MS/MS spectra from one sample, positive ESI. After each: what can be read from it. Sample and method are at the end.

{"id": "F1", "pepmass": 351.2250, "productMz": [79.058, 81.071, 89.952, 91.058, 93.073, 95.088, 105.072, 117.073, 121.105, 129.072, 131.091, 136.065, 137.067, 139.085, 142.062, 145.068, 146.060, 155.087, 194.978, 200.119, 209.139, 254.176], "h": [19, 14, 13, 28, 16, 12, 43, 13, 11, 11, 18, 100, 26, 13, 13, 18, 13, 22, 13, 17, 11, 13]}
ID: By mass alone: 142.062 C5H8N3O2+. RT = 1.1 min

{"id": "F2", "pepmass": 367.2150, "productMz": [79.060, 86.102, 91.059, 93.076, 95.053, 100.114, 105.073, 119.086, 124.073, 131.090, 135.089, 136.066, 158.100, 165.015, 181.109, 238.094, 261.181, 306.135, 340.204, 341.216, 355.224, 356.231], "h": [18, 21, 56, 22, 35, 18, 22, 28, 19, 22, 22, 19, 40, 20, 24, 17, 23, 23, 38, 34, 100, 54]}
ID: Losses from the precursor: HCN to 340.204. By mass alone: 119.086 C9H11+. RT = 1.1 min

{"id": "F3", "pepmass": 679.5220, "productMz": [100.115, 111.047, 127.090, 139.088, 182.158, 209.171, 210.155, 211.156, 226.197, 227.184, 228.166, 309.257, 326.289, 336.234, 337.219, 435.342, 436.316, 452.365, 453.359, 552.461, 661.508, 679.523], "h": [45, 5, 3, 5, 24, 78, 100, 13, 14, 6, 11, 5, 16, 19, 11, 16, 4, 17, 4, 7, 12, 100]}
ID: Losses from the precursor: H2O to 661.508. By mass alone: 139.088 C7H11N2O+. RT = 0.9 min

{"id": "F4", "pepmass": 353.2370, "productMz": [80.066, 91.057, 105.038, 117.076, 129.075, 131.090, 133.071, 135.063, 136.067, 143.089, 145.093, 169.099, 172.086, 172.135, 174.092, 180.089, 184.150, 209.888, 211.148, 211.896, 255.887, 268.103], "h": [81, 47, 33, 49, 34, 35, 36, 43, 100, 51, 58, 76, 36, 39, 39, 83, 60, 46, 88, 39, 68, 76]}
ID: Unassigned. RT = 1.3 min

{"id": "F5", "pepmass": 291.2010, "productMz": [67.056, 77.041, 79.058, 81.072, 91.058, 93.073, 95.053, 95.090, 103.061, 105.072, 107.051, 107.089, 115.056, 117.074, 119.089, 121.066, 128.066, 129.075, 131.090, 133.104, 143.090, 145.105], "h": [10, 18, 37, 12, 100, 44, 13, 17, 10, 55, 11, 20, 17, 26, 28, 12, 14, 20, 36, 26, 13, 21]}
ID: Not annotated. RT = 1.3 min

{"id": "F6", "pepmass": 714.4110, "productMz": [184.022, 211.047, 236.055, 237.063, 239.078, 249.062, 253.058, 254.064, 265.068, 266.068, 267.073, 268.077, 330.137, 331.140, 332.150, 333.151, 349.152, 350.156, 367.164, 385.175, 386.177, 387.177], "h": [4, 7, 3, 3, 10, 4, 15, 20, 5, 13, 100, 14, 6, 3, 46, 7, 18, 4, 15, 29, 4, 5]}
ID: Formula candidates: C36H60NO13+, score 0.57. If right, neutral C36H56O13, [M+NH4]+. Under C36H60NO13+: main product ions: 385.175 C15H29O11+, 367.164 C15H27O10+, 349.152 C15H25O9+, 330.137 C18H20NO5+, 267.073 C9H15O9+, 266.068 C12H12NO6+, 253.058 C8H13O9+, 239.078 C8H15O8+, 211.047 C6H11O8+. RT = 1.8 min

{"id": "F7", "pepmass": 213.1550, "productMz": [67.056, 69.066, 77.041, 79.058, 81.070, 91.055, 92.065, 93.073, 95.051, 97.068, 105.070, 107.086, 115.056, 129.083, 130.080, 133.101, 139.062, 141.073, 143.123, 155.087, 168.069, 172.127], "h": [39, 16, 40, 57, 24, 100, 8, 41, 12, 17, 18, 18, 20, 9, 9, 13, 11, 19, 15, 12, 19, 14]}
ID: Unknown. RT = 1.9 min

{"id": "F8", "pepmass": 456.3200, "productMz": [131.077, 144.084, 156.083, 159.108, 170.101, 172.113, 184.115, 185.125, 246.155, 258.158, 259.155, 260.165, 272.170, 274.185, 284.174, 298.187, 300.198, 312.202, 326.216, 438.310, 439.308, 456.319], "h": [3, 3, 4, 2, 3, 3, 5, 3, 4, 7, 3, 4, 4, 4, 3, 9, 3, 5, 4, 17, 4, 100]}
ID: Losses from the precursor: H2O to 438.310. By mass alone: 172.113 C12H14N+. RT = 1.4 min

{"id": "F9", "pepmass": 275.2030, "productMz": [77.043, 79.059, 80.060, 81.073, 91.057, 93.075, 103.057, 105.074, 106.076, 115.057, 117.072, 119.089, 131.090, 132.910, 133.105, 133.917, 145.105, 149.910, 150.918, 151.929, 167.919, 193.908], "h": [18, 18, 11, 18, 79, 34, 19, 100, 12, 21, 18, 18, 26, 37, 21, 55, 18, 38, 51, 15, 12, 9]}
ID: Ion formula C18H27O2+; adduct and structure open. Some main peaks are unassigned, so the spectrum may be mixed. RT = 1.6 min

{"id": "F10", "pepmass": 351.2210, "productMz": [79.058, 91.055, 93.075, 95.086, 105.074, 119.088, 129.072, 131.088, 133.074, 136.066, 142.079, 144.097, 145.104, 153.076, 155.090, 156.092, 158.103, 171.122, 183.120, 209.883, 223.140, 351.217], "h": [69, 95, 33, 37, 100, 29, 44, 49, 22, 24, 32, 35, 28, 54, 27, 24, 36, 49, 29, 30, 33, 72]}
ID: By mass alone: 95.086 C7H11+, 91.055 C7H7+. Often a marker: 91.055 (benzyl or tropylium); isomers are possible. RT = 1.4 min

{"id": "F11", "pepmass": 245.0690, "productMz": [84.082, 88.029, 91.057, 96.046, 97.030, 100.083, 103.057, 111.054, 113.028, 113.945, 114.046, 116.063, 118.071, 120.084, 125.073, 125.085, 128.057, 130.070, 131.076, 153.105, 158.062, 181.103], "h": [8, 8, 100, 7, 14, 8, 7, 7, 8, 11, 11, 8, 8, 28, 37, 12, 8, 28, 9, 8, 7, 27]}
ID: By mass alone: 96.046 C5H6NO+. RT = 0.9 min

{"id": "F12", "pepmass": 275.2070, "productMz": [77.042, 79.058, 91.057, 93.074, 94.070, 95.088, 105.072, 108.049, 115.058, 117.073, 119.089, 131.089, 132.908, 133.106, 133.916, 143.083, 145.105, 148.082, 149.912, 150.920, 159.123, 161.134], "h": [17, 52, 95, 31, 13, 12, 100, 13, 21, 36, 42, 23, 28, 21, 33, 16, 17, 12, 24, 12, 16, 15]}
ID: By mass alone: 143.083 C6H11N2O2+. RT = 1.4 min

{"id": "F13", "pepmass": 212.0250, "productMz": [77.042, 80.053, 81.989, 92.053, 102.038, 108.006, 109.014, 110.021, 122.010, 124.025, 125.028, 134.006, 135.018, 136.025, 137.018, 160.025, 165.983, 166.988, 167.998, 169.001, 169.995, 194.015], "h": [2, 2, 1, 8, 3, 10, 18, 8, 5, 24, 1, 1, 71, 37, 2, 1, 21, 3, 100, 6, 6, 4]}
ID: Losses from the precursor: C2H6O to 165.983. Formula candidates: C5H10NO6S+, score 0.53. Under C5H10NO6S+: assigned ions: 167.998 C3H6NO5S+, 136.025 C3H6NO5+, 124.025 C2H6NO5+, 122.010 C2H4NO5+, 109.014 C2H5O5+. RT = 1.8 min

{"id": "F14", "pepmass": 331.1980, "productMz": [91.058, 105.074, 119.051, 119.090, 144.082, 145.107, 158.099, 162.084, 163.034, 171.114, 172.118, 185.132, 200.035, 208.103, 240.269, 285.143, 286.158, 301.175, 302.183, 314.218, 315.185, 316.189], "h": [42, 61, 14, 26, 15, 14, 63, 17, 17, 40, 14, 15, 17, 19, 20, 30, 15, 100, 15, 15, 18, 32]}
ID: Not annotated. RT = 1.3 min

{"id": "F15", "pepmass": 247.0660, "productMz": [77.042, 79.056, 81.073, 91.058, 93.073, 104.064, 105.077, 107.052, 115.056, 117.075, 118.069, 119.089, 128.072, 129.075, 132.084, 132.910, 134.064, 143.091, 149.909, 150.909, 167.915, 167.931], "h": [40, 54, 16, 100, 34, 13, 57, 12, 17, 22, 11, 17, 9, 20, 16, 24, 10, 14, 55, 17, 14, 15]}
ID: Unassigned. RT = 1.3 min

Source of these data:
Organism: Gaeumannomyces graminis
Instrument: Xevo G2 Q-Tof
Preparation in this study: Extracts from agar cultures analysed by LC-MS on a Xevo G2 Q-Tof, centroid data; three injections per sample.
Study design: Bacillus velezensis was grown alone and in co-culture with the pathogens Burkholderia glumae, Gaeumannomyces graminis and Rhizoctonia solani on LB or PDA. Extracts from monocultures, co-culture zones and interaction zones were compared with medium blanks to study metabolites produced during antagonism.
Project: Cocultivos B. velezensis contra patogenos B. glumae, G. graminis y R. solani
Keywords: coculture
MassIVE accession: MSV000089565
